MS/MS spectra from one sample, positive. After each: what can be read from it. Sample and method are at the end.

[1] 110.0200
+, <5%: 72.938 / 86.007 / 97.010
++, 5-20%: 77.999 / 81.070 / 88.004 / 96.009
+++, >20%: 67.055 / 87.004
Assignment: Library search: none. No confident formula. Elutes at 5.5 min.

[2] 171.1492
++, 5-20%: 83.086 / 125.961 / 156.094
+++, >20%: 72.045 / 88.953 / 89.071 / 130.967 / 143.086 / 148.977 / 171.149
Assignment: The ion is C9H19N2O+. Elutes at 5.5 min.

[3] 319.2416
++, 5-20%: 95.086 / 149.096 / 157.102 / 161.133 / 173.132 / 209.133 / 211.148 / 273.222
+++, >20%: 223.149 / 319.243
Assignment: Ion formula probably C24H31+. This scan alone may not settle the call. Confidence 0.86. Elutes at 5.3 min.
Annotated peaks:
m/z 95.086 C7H11+
m/z 157.102 C12H13+
m/z 161.133 C12H17+
m/z 173.132 C13H17+
m/z 209.133 C16H17+
m/z 211.148 C16H19+
m/z 223.149 C17H19+
m/z 319.243 C24H31+ (precursor)

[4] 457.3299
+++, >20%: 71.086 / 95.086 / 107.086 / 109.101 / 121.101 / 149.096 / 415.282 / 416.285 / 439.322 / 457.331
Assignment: Ion formula probably C29H45O4+. This scan alone may not settle the call. Confidence 0.76. Elutes at 5.3 min.
Annotated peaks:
m/z 71.086 C5H11+
m/z 95.086 C7H11+
m/z 107.086 C8H11+
m/z 109.101 C8H13+
m/z 121.101 C9H13+
m/z 149.096 C10H13O+
m/z 439.322 C29H43O3+
m/z 457.331 C29H45O4+ (precursor)
Candidates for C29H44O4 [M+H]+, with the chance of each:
CC(C)=CCCC1=C2C(CC3(C)C2CC(O)C2C4(C)CCC(O)C(C)C4CCC23C)OC1=O: 0.22
CC1(C)CC2C3=CCC4C5(C)CCC(O)C(C)(C=O)C5CCC4(C)C3(C)CC(=O)C2CC1O: 0.03
something else: 0.75

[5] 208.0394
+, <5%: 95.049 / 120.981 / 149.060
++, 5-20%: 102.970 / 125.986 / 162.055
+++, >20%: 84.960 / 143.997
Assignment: Likely inorganic or metal-containing ion. Confidence 0.80. Elutes at 5.6 min.

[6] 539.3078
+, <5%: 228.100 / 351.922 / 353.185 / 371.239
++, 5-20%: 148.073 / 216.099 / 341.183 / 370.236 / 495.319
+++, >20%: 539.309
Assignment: C29H44N2NaO6+; most likely C29H44N2O6 as [M+Na]+. No structure assigned. Confidence 0.78. Elutes at 5.7 min.
Annotated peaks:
m/z 148.073 C7H11NNaO+
m/z 216.099 C11H15NNaO2+
m/z 228.100 C12H15NNaO2+
m/z 341.183 C18H26N2NaO3+
m/z 370.236 C21H33NNaO3+
m/z 495.319 C28H44N2NaO4+
m/z 539.309 C29H44N2NaO6+ (precursor)

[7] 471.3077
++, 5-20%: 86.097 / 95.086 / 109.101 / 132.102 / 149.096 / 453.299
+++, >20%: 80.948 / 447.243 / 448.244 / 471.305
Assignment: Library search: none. No confident formula. Precursor loses H2O to 453.299. Small ions: 132.102 C6H14NO2+, 109.101 C8H13+, 95.086 C7H11+, 86.097 C5H12N+. Elutes at 5.3 min.

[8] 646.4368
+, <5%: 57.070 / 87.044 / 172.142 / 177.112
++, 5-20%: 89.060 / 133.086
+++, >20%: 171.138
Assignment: [M+NH4]+ of C30H60O13, probably CCCCCCCC(=O)OCCOCCOCCOCCOCCOCCOCCOCCOCCOCCOCCO. Confidence 0.73. Elutes at 5.3 min.
Annotated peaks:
m/z 89.060 C4H9O2+ (*CCOCCO)
m/z 133.086 C6H13O3+ (*CCOCCOCCO)
m/z 171.138 C10H19O2+ (*CCOC(=O)CCCCCCC)
Candidates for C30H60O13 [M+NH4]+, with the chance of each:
CCCCCCCC(=O)OCCOCCOCCOCCOCCOCCOCCOCCOCCOCCOCCO: 0.73
CCCCC(CC)C(=O)OCCOCCOCCOCCOCCOCCOCCOCCOCCOCCOCCO: 0.07
something else: 0.20

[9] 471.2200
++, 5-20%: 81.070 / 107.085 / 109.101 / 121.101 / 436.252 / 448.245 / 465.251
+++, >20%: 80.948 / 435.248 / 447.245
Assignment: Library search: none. No confident formula. Small ions: 121.101 C9H13+, 109.101 C8H13+, 107.085 C8H11+, 81.070 C6H9+. Elutes at 5.4 min.

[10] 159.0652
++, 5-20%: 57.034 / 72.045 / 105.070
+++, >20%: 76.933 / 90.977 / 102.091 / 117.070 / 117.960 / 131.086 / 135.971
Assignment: Likely inorganic or metal-containing ion. This scan alone may not settle the call. Confidence 0.78. Elutes at 5.7 min.

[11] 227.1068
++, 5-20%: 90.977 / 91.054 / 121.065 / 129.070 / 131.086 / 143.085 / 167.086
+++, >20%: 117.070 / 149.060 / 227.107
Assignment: [M+H]+ of C15H14O2; best candidate, uncertain: Pinosylvin methyl ether, COc1cc(O)cc(C=Cc2ccccc2)c1. Likely class: Stilbenes. Confidence 0.65. Elutes at 5.5 min.
Annotated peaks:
m/z 91.054 C7H7+
m/z 117.070 C9H9+
m/z 121.065 C8H9O+
m/z 129.070 C10H9+
m/z 131.086 C10H11+
m/z 143.085 C11H11+
m/z 149.060 C9H9O2+
m/z 167.086 C13H11+
m/z 227.107 C15H15O2+ (precursor)
Candidates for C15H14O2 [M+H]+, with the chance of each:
Pinosylvin methyl ether, COc1cc(O)cc(C=Cc2ccccc2)c1: 0.65
C=C1C(OC)=CC(=O)C1C=Cc1ccccc1: 0.04
5-methoxy-2-[(E)-2-phenylethenyl]phenol, COc1ccc(C=Cc2ccccc2)c(O)c1: 0.03
something else: 0.28

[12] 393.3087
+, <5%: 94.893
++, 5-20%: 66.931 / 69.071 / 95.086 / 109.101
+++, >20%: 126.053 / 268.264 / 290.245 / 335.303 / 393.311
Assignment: [M+Na]+ of C21H42N2O3; probably Myristamidopropyl betaine, CCCCCCCCCCCCCC(=O)NCCC[N+](C)(C)CC(=O)[O-] or a near isomer. Likely class: Carboxylic acids and derivatives. Confidence 0.74. Elutes at 5.5 min.
Annotated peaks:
m/z 69.071 C5H9+
m/z 95.086 C7H11+
m/z 109.101 C8H13+
m/z 126.053 C4H9NNaO2+
m/z 268.264 C17H34NO+
m/z 290.245 C17H33NNaO+
m/z 335.303 C19H40N2NaO+
m/z 393.311 C21H42N2NaO3+ (precursor)
Candidates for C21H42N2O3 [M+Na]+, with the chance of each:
Myristamidopropyl betaine, CCCCCCCCCCCCCC(=O)NCCC[N+](C)(C)CC(=O)[O-]: 0.74
something else: 0.26

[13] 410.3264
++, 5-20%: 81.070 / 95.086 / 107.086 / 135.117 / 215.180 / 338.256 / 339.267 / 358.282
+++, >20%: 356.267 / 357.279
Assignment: [M+NH4]+ of C24H40O4; probably Deoxycholic acid, CC(CCC(=O)O)C1CCC2C3CCC4CC(O)CCC4(C)C3CC(O)C12C or a near isomer. Confidence 0.83. Elutes at 5.8 min.
Annotated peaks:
m/z 81.070 C6H9+
m/z 95.086 C7H11+
m/z 107.086 C8H11+
m/z 135.117 C10H15+
m/z 215.180 C16H23+
m/z 357.279 C24H37O2+
Candidates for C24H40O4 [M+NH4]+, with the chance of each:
Deoxycholic acid, CC(CCC(=O)O)C1CCC2C3CCC4CC(O)CCC4(C)C3CC(O)C12C: 0.35
Hyodeoxycholic acid, CC(CCC(=O)O)C1CCC2C3CC(O)C4CC(O)CCC4(C)C3CCC12C: 0.08
ChenoDeoxyCholic acid, CC(CCC(=O)O)C1CCC2C3C(O)CC4CC(O)CCC4(C)C3CCC12C: 0.08
CC(CCC(=O)O)C1CCC2C3CCC4CC(O)CCC4(C)C3C(O)CC12C: 0.04
11beta,12beta-Dihydroxy-5beta-cholan-24-oic Acid, CC(CCC(=O)O)C1CCC2C3CCC4CCCCC4(C)C3C(O)C(O)C12C: 0.04
something else: 0.41

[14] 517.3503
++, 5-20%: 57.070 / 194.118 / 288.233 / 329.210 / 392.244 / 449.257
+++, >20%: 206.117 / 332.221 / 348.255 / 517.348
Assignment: The ion is C29H50NaO6+. This scan alone may not settle the call. Elutes at 5.7 min.

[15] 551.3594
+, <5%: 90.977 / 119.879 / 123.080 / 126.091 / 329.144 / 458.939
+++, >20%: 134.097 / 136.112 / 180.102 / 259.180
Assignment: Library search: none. Formula candidates: C32H47N4O4+ (score 0.19, explains 77%). Small ions: 136.112 C9H14N+, 134.097 C9H12N+. Elutes at 5.7 min.

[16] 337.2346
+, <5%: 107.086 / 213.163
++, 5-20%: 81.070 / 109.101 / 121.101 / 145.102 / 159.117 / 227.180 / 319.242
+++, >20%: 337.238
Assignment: Ion formula probably C20H33O4+. Confidence 0.78. Elutes at 5.6 min.
Annotated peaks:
m/z 81.070 C6H9+
m/z 107.086 C8H11+
m/z 109.101 C8H13+
m/z 121.101 C9H13+
m/z 145.102 C11H13+
m/z 159.117 C12H15+
m/z 227.180 C17H23+
m/z 337.238 C20H33O4+ (precursor)

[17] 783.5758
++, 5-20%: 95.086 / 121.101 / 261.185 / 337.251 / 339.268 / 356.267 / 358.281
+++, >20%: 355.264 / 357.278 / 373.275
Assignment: Tentatively CC(CCC(=O)O)C1CCC2C3C(O)CC4CC(OC(=O)CCC(C)C5CCC6C7C(O)CC8CC(O)CCC8(C)C7CC(O)C56C)CCC4(C)C3CCC12C or a related isomer (C48H78O8, [M+H]+). Confidence 0.51. Elutes at 5.8 min.
Annotated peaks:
m/z 95.086 C7H11+
m/z 121.101 C9H13+
m/z 261.185 C17H25O2+
m/z 339.268 C24H35O+
m/z 355.264 C24H35O2+
m/z 357.278 C24H37O2+
m/z 373.275 C24H37O3+
Candidates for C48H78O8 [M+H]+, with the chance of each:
CC(CCC(=O)O)C1CCC2C3C(O)CC4CC(OC(=O)CCC(C)C5CCC6C7C(O)CC8CC(O)CCC8(C)C7CC(O)C56C)CCC4(C)C3CCC12C: 0.38
CC(CCC(=O)OC1CCC2(C)C(C1)CC(O)C1C2CC(O)C2(C)C(C(C)CCC(=O)O)CCC12)C1CCC2C3CCC4CC(O)CCC4(C)C3CC(O)C12C: 0.10
CC(CCC(=O)OC1CCC2(C)C(C1)CC(O)C1C2CC(O)C2(C)C(C(C)CCC(=O)O)CCC12)C1CCC2C3C(O)CC4CC(O)CCC4(C)C3CCC12C: 0.07
something else: 0.45

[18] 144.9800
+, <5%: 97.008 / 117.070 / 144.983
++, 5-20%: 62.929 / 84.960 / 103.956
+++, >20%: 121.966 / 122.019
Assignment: Likely inorganic or metal-containing ion. Confidence 0.80. Elutes at 5.6 min.

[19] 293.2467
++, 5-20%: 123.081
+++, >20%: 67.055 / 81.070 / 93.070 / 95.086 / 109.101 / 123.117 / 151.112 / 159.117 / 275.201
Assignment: A weak lead: FA 18:3 methyl ester, C19H32O2, [M+H]+. Confidence 0.57. Elutes at 5.5 min.
Annotated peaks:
m/z 67.055 C5H7+
m/z 81.070 C6H9+
m/z 93.070 C7H9+
m/z 95.086 C7H11+
m/z 109.101 C8H13+
m/z 123.081 C8H11O+
m/z 123.117 C9H15+
m/z 151.112 C10H15O+
m/z 159.117 C12H15+

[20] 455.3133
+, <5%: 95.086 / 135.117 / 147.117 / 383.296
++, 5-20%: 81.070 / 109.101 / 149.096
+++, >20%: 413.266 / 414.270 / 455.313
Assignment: Ion formula probably C27H44NaO4+. This scan alone may not settle the call. Confidence 0.67. Elutes at 5.5 min.
Annotated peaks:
m/z 81.070 C6H9+
m/z 95.086 C7H11+
m/z 109.101 C8H13+
m/z 135.117 C10H15+
m/z 147.117 C11H15+
m/z 149.096 C10H13O+
m/z 383.296 C26H39O2+
m/z 413.266 C24H38NaO4+
m/z 455.313 C27H44NaO4+ (precursor)
Candidates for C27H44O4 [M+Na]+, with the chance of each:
Calcitetrol, C=C1C(=CC=C2CCCC3(C)C2CCC3C(C)CCC(O)C(C)(C)O)CC(O)CC1O: 0.20
something else: 0.80

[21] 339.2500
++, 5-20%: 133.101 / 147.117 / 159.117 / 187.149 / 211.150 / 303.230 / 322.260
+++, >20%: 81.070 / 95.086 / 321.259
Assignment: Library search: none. No confident formula. Precursor loses 2 H2O to 303.230. Small ions: 133.101 C10H13+, 95.086 C7H11+, 81.070 C6H9+. Elutes at 5.7 min.

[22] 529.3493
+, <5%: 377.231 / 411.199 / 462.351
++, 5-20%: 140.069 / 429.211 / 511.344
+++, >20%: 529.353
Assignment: The ion is C30H50NaO6+. This scan alone may not settle the call. Elutes at 5.4 min.

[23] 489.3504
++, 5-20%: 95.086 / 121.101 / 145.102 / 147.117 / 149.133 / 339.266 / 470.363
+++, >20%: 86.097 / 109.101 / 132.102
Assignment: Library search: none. No confident formula. Small ions: 149.133 C11H17+, 147.117 C11H15+, 145.102 C11H13+, 132.102 C6H14NO2+, 121.101 C9H13+, 109.101 C8H13+, 95.086 C7H11+, 86.097 C5H12N+. Elutes at 5.3 min.

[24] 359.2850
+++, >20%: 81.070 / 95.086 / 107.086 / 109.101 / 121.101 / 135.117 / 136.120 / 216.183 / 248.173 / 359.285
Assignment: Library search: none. No confident formula. Small ions: 135.117 C10H15+, 121.101 C9H13+, 109.101 C8H13+, 107.086 C8H11+, 95.086 C7H11+, 81.070 C6H9+. Elutes at 5.7 min.

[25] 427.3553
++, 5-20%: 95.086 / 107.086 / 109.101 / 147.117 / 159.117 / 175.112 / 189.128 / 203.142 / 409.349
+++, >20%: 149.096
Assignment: C29H47O2+; most likely C29H46O2 as [M+H]+. No structure assigned. Confidence 0.83. Elutes at 5.5 min.
Annotated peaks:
m/z 95.086 C7H11+
m/z 107.086 C8H11+
m/z 109.101 C8H13+
m/z 147.117 C11H15+
m/z 149.096 C10H13O+
m/z 159.117 C12H15+
m/z 175.112 C12H15O+
m/z 189.128 C13H17O+
m/z 203.142 C14H19O+
Candidates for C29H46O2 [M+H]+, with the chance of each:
CC(C)=CCCC(C)=CCCC(C)CCCC1(C)CCc2c(C)c(O)c(C)c(C)c2O1: 0.14
CC(=CCCC1(C)CCc2c(C)cc(C)c(C)c2O1)CCC=C(C)CCCC(C)CO (in silico): 0.09
something else: 0.77

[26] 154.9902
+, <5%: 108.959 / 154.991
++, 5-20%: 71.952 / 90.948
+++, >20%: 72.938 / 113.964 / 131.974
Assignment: Likely inorganic or metal-containing ion. Confidence 0.80. Elutes at 5.7 min.

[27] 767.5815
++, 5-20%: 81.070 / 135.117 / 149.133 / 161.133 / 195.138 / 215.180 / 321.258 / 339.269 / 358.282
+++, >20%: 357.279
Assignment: Tentatively CC(CCC(=O)OC1CCC2(C)C(CCC3C2CC(O)C2(C)C(C(C)CCC(=O)O)CCC32)C1)C1CCC2C3CCC4CC(O)CCC4(C)C3CC(O)C12C or a related isomer (C48H78O7, [M+H]+). Confidence 0.51. Elutes at 5.8 min.
Annotated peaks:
m/z 81.070 C6H9+
m/z 135.117 C10H15+
m/z 149.133 C11H17+
m/z 161.133 C12H17+
m/z 195.138 C12H19O2+
m/z 215.180 C16H23+
m/z 321.258 C24H33+
m/z 339.269 C24H35O+
m/z 357.279 C24H37O2+

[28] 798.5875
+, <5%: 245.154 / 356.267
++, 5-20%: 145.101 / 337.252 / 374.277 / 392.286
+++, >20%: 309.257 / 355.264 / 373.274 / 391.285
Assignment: [2M+NH4]+ of C24H38O4; probably 12-Ketolithocholic acid, CC(CCC(=O)O)C1CCC2C3CCC4CC(O)CCC4(C)C3CC(=O)C12C or a near isomer. Another ion of the same compound would help confirm this. Confidence 0.77. Elutes at 5.4 min.
Annotated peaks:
m/z 145.101 C11H13+
m/z 309.257 C23H33+
m/z 337.252 C24H33O+
m/z 355.264 C24H35O2+
m/z 373.274 C24H37O3+
m/z 391.285 C24H39O4+

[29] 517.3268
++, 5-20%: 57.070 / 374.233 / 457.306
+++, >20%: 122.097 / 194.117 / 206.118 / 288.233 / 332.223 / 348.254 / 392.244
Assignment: Ion formula probably C29H45N2O6+. Confidence 0.78. Elutes at 5.8 min.
Annotated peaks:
m/z 57.070 C4H9+
m/z 122.097 C8H12N+
m/z 194.117 C11H16NO2+
m/z 206.118 C12H16NO2+
m/z 288.233 C19H30NO+
m/z 332.223 C20H30NO3+
m/z 348.254 C21H34NO3+
m/z 374.233 C22H32NO4+
m/z 392.244 C22H34NO5+
m/z 457.306 C27H41N2O4+

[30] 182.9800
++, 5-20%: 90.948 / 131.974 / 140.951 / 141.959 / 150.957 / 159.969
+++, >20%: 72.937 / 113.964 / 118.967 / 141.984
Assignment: Likely inorganic or metal-containing ion. Confidence 0.80. Elutes at 5.5 min.

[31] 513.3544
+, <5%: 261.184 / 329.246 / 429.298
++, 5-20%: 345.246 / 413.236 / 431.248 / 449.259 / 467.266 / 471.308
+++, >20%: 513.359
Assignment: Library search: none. No confident formula. Precursor loses C3H6 to 471.308. Elutes at 5.3 min.

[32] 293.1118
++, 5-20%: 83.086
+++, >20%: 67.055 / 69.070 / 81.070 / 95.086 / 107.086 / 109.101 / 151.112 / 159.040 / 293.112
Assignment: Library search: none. Formula candidates: C14H17N2O5+ (score 0.14, explains 96%). Small ions: 151.112 C10H15O+, 109.101 C8H13+, 107.086 C8H11+, 95.086 C7H11+, 83.086 C6H11+, 81.070 C6H9+, 69.070 C5H9+, 67.055 C5H7+. Elutes at 5.6 min.

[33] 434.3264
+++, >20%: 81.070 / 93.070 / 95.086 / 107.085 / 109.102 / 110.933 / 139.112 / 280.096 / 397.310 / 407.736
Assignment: Ion formula probably C26H44NO4+. Confidence 0.88. Elutes at 5.5 min.
Annotated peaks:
m/z 81.070 C6H9+
m/z 93.070 C7H9+
m/z 95.086 C7H11+
m/z 107.085 C8H11+
m/z 109.102 C8H13+
m/z 139.112 C9H15O+

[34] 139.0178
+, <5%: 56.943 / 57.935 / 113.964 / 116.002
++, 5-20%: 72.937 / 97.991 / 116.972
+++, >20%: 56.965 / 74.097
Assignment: Likely inorganic or metal-containing ion. Confidence 0.80. Elutes at 5.7 min.

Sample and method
Organism: Rattus norvegicus
MS platform: Q Exactive
Preparation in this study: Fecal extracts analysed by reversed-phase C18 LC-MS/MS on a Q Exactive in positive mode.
Setting: chronic disruption of rhythms
Material: feces
Treatment: control diet
Title: ONR Primary - Rat - fecal
Tags: ONR, Stool, metabolomics, sleep, GNPS
